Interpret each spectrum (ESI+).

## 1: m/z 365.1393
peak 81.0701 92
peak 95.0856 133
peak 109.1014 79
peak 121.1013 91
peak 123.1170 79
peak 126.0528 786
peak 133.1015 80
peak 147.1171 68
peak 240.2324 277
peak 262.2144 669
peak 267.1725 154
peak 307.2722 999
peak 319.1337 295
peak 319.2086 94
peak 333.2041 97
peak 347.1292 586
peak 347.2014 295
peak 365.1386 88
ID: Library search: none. No confident formula. Mass differences fit H2O to 347.1292, CH2O2 to 319.1337. By mass alone: 147.1171 C11H15+, 133.1015 C10H13+, 123.1170 C9H15+, 121.1013 C9H13+, 109.1014 C8H13+, 95.0856 C7H11+, 81.0701 C6H9+. Observed at 18.9 min.

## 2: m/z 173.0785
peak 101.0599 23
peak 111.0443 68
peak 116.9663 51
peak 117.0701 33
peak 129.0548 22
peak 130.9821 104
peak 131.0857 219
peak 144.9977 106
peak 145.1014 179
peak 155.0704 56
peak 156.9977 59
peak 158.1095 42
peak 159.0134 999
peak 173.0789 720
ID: Ion formula probably C6H14NaO4+. This ion alone may not settle the call. Observed at 18.8 min.

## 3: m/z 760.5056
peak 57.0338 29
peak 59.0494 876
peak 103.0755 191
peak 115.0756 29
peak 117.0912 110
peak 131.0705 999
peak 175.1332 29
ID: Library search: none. No confident formula. By mass alone: 131.0705 C6H11O3+, 117.0912 C6H13O2+, 103.0755 C5H11O2+, 59.0494 C3H7O+. Observed at 18.8 min.

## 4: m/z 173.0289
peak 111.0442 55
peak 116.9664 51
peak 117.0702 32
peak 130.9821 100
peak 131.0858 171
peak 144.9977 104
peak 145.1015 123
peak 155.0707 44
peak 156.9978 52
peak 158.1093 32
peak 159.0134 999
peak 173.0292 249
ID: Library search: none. No confident formula. Mass differences fit C2H4 to 144.9977. Observed at 19.0 min.

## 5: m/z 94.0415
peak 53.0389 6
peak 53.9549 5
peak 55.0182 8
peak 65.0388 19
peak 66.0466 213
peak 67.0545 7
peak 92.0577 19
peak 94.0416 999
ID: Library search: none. No confident formula. Mass differences fit CO to 66.0466. By mass alone: 65.0388 C5H5+. Observed at 18.9 min.

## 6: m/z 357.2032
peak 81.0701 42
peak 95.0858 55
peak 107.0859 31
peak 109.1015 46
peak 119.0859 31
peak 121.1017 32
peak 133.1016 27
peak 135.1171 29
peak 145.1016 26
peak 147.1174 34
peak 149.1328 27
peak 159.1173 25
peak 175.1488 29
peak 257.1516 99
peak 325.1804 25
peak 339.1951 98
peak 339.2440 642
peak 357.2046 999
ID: Likely formula C20H30O4 ([M+Na]+, ion C20H30NaO4+). Observed at 18.9 min.

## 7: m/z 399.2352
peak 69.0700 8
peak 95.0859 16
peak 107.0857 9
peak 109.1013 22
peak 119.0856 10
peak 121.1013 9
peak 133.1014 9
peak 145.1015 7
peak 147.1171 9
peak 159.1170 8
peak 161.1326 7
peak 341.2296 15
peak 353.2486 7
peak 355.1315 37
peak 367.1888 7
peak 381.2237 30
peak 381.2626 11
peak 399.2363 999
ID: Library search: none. No confident formula. By mass alone: 161.1326 C12H17+, 159.1170 C12H15+, 147.1171 C11H15+, 145.1015 C11H13+, 133.1014 C10H13+, 121.1013 C9H13+, 119.0856 C9H11+, 109.1013 C8H13+, 107.0857 C8H11+, 95.0859 C7H11+, 69.0700 C5H9+. Observed at 18.7 min.

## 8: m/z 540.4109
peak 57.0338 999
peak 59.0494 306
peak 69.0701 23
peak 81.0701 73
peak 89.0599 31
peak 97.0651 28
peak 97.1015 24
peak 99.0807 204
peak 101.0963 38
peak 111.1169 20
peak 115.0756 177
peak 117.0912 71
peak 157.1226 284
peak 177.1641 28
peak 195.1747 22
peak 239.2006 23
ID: Likely formula C27H54O9 ([M+NH4]+, ion C27H58NO9+). Estimated probability 0.89. Observed at 18.9 min.
Structure candidates for C27H54O9 [M+NH4]+, most likely first: 19% C=CCOCC(C)OCC(C)OCC(C)OCC(C)OCC(C)OCC(C)OCC(C)OCC(C)O (in silico) | 3% C=CCOC(C)COC(C)COC(C)COC(C)COC(C)COC(C)COC(C)COC(C)CO (in silico) | 78% something else
Peak formulas, by exact mass: 57.0338: C3H5O+ | 59.0494: C3H7O+ | 81.0701: C6H9+ | 99.0807: C6H11O+ | 115.0756: C6H11O2+ | 117.0912: C6H13O2+ | 157.1226: C9H17O2+

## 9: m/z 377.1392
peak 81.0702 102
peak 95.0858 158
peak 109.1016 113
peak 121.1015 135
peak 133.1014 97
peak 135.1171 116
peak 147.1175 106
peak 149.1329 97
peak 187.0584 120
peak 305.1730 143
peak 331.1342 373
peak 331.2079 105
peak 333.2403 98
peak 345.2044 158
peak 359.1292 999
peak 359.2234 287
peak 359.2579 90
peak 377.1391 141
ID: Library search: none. Formula candidates: C23H21O5+ (score 0.87, explains 67%). If C23H21O5+: main product ions: 359.1292 C23H19O4+, 331.1342 C22H19O3+, 147.1175 C11H15+, 133.1014 C10H13+, 121.1015 C9H13+, 109.1016 C8H13+, 95.0858 C7H11+, 81.0702 C6H9+. Mass differences fit H2O to 359.1292, CH2O2 to 331.1342. Observed at 18.7 min.

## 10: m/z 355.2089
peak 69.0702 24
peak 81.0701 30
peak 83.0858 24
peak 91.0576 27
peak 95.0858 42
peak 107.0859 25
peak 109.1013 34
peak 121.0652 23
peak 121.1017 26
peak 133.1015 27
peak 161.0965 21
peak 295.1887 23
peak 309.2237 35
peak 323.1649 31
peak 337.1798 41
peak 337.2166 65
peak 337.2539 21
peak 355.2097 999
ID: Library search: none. No confident formula. Mass differences fit C2H4O2 to 295.1887. By mass alone: 133.1015 C10H13+, 121.1017 C9H13+, 121.0652 C8H9O+, 109.1013 C8H13+, 107.0859 C8H11+, 95.0858 C7H11+, 83.0858 C6H11+, 81.0701 C6H9+, 69.0702 C5H9+. Observed at 18.7 min.

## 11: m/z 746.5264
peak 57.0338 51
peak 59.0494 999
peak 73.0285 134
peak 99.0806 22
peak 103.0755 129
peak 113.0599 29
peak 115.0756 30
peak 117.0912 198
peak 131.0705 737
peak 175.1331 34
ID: Tentatively CC(O)COC(C)COC(C)COC(C)COC(C)COC(C)COC(C)COC(C)COC(C)COC(C)COC(C)COCCC(=O)O (C36H72O14, [M+NH4]+). Estimated probability 0.66. Observed at 18.9 min.
Structure candidates for C36H72O14 [M+NH4]+, most likely first: 66% CC(O)COC(C)COC(C)COC(C)COC(C)COC(C)COC(C)COC(C)COC(C)COC(C)COC(C)COCCC(=O)O | 34% something else
Peak formulas, by exact mass: 57.0338: C3H5O+ | 59.0494: C3H7O+ | 73.0285: C3H5O2+ | 103.0755: C5H11O2+ | 117.0912: C6H13O2+ | 131.0705: C6H11O3+

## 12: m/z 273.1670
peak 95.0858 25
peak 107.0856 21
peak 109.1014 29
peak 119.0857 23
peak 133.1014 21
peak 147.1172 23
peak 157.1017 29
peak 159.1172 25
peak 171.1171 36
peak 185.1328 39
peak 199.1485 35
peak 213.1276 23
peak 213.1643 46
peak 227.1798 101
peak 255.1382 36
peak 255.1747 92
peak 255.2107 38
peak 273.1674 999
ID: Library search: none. No confident formula. By mass alone: 171.1171 C13H15+, 159.1172 C12H15+, 157.1017 C12H13+, 147.1172 C11H15+, 133.1014 C10H13+, 119.0857 C9H11+, 109.1014 C8H13+, 107.0856 C8H11+, 95.0858 C7H11+. Observed at 18.8 min.

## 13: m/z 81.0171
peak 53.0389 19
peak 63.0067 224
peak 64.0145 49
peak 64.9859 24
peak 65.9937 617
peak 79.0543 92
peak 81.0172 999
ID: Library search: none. No confident formula. Mass differences fit H2O to 63.0067. Observed at 18.8 min.

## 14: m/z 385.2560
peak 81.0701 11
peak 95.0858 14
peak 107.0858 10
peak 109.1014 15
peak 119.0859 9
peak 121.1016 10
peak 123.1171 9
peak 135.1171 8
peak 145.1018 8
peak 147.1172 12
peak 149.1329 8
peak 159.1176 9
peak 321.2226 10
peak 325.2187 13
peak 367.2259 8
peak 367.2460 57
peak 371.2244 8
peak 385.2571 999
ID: Likely formula C19H38O6 ([M+Na]+, ion C19H38NaO6+). Estimated probability 0.78. Observed at 18.8 min.
Peak formulas, by exact mass: 81.0701: C6H9+ | 95.0858: C7H11+ | 107.0858: C8H11+ | 109.1014: C8H13+ | 119.0859: C9H11+ | 121.1016: C9H13+ | 123.1171: C9H15+ | 135.1171: C10H15+ | 145.1018: C11H13+ | 147.1172: C11H15+ | 149.1329: C11H17+ | 159.1176: C12H15+ | 367.2460: C19H36NaO5+ | 385.2571: C19H38NaO6+ precursor

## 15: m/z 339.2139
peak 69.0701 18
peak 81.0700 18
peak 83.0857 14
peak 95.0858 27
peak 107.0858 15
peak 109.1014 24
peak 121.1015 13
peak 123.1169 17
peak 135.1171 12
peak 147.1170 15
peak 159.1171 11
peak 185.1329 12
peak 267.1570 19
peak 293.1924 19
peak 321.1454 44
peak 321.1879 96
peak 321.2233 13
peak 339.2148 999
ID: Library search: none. No confident formula. By mass alone: 159.1171 C12H15+, 147.1170 C11H15+, 135.1171 C10H15+, 123.1169 C9H15+, 121.1015 C9H13+, 109.1014 C8H13+, 107.0858 C8H11+, 95.0858 C7H11+, 83.0857 C6H11+, 81.0700 C6H9+, 69.0701 C5H9+. Observed at 18.7 min.

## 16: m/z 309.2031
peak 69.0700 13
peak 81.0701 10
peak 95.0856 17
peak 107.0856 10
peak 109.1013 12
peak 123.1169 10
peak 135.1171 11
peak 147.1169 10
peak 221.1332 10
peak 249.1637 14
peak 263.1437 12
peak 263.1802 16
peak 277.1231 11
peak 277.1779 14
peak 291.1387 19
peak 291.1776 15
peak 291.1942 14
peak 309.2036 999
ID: Ion formula probably C16H30NaO4+. This spectrum alone may not be enough to confirm it. Estimated probability 0.55. Observed at 18.8 min.
Peak formulas, by exact mass: 69.0700: C5H9+ | 81.0701: C6H9+ | 95.0856: C7H11+ | 107.0856: C8H11+ | 109.1013: C8H13+ | 123.1169: C9H15+ | 135.1171: C10H15+ | 147.1169: C11H15+ | 277.1779: C15H26NaO3+ | 291.1942: C16H28NaO3+ | 309.2036: C16H30NaO4+ precursor

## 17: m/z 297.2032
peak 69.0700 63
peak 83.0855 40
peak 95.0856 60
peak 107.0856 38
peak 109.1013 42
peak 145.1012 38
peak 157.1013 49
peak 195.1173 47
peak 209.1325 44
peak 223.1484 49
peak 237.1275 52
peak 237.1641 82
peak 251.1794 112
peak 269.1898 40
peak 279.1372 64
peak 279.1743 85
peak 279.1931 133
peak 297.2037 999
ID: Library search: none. No confident formula. Mass differences fit H2O to 279.1931. By mass alone: 95.0856 C7H11+, 83.0855 C6H11+, 69.0700 C5H9+. Observed at 18.7 min.

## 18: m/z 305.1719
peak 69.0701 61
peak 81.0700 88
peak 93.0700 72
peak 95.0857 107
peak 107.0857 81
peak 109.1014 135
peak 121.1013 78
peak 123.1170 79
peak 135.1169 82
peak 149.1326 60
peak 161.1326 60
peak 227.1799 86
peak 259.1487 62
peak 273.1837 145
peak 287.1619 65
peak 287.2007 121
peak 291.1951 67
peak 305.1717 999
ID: Ion formula probably C16H26NaO4+. Estimated probability 0.59. Observed at 18.7 min.
Peak formulas, by exact mass: 69.0701: C5H9+ | 81.0700: C6H9+ | 93.0700: C7H9+ | 95.0857: C7H11+ | 107.0857: C8H11+ | 109.1014: C8H13+ | 121.1013: C9H13+ | 123.1170: C9H15+ | 135.1169: C10H15+ | 149.1326: C11H17+ | 161.1326: C12H17+ | 287.1619: C16H24NaO3+ | 305.1717: C16H26NaO4+ precursor

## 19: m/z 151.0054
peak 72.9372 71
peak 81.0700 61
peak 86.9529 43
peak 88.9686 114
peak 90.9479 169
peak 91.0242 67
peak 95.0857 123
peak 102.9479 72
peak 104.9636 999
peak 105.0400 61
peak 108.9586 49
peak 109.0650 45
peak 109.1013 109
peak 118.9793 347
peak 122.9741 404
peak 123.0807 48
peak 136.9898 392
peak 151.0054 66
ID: Reads as inorganic or metal-containing ion. Estimated probability 0.80. Observed at 18.7 min.

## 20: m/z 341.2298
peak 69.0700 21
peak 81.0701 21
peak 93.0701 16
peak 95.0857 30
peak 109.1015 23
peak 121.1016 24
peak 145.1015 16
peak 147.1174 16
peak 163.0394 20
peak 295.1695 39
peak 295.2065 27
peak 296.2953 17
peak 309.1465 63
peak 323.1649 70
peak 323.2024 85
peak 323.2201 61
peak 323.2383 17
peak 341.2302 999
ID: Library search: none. No confident formula. Mass differences fit H2O to 323.2201. By mass alone: 147.1174 C11H15+, 145.1015 C11H13+, 121.1016 C9H13+, 109.1015 C8H13+, 95.0857 C7H11+, 93.0701 C7H9+, 81.0701 C6H9+, 69.0700 C5H9+. Observed at 18.8 min.

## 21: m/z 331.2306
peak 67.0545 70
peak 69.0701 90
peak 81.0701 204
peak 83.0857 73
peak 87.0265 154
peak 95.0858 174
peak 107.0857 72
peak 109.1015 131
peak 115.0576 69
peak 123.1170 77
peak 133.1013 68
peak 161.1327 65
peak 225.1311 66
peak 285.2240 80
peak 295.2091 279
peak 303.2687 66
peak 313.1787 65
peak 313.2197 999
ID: Likely formula C18H34O3S ([M+H]+, ion C18H35O3S+). Estimated probability 0.79. Observed at 18.9 min.
Structure candidates for C18H34O3S [M+H]+, most likely first: 7% O=C(O)CCCCCCCC1CCC(CCCCCCO)S1 (in silico) | 4% 8-[3-[(2R)-2-hydroxyoctyl]thiiran-2-yl]octanoic acid, CCCCCCC(O)CC1SC1CCCCCCCC(=O)O | 89% something else
Peak formulas, by exact mass: 67.0545: C5H7+ | 69.0701: C5H9+ | 81.0701: C6H9+ | 83.0857: C6H11+ | 87.0265: C4H7S+ | 95.0858: C7H11+ | 107.0857: C8H11+ | 109.1015: C8H13+ | 115.0576: C6H11S+ | 123.1170: C9H15+ | 133.1013: C10H13+ | 161.1327: C12H17+ | 285.2240: C17H33OS+ | 295.2091: C18H31OS+ | 313.2197: C18H33O2S+

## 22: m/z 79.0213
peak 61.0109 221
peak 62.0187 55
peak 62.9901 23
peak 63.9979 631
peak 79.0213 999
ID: Best structure, with high confidence: Dimethyl sulfoxide, C[S+](C)[O-] (C2H6OS, [M+H]+). Estimated probability 0.90. Observed at 18.7 min.
Structure candidates for C2H6OS [M+H]+, most likely first: 90% Dimethyl sulfoxide, C[S+](C)[O-] | 10% something else
Peak formulas, by exact mass: 61.0109: C2H5S+ | 79.0213: C2H7OS+ precursor

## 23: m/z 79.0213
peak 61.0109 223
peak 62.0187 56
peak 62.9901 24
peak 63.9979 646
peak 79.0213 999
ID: Best structure, with high confidence: Dimethyl sulfoxide, C[S+](C)[O-] (C2H6OS, [M+H]+). Estimated probability 0.90. Observed at 18.9 min.
Structure candidates for C2H6OS [M+H]+, most likely first: 90% Dimethyl sulfoxide, C[S+](C)[O-] | 10% something else
Peak formulas, by exact mass: 61.0109: C2H5S+ | 79.0213: C2H7OS+ precursor

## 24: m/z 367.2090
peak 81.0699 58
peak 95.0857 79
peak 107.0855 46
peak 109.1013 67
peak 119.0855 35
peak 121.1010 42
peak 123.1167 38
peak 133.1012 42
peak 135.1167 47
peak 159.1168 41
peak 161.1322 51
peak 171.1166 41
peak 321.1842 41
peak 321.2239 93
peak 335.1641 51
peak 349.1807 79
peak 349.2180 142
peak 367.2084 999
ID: Ion formula probably C18H32NaO6+. This spectrum alone may not be enough to confirm it. Estimated probability 0.65. Observed at 18.7 min.
Peak formulas, by exact mass: 81.0699: C6H9+ | 95.0857: C7H11+ | 107.0855: C8H11+ | 109.1013: C8H13+ | 119.0855: C9H11+ | 121.1010: C9H13+ | 123.1167: C9H15+ | 133.1012: C10H13+ | 135.1167: C10H15+ | 159.1168: C12H15+ | 161.1322: C12H17+ | 171.1166: C13H15+ | 367.2084: C18H32NaO6+ precursor

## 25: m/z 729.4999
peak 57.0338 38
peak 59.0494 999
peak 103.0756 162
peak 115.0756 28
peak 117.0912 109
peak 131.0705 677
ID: Ion formula probably C36H73O14+. This ion alone may not settle the call. Estimated probability 0.80. Observed at 19.0 min.
Peak formulas, by exact mass: 59.0494: C3H7O+ | 103.0756: C5H11O2+ | 117.0912: C6H13O2+ | 131.0705: C6H11O3+

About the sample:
Acquired on: Q Exactive HF
Sample metadata: method: LC-HRMS Q Exactive HF, positive mode; extract: solid-phase extraction (HLB disk), acetonitrile/water 10:90; setting: river, Luxembourg monitoring; material: river surface water
Title: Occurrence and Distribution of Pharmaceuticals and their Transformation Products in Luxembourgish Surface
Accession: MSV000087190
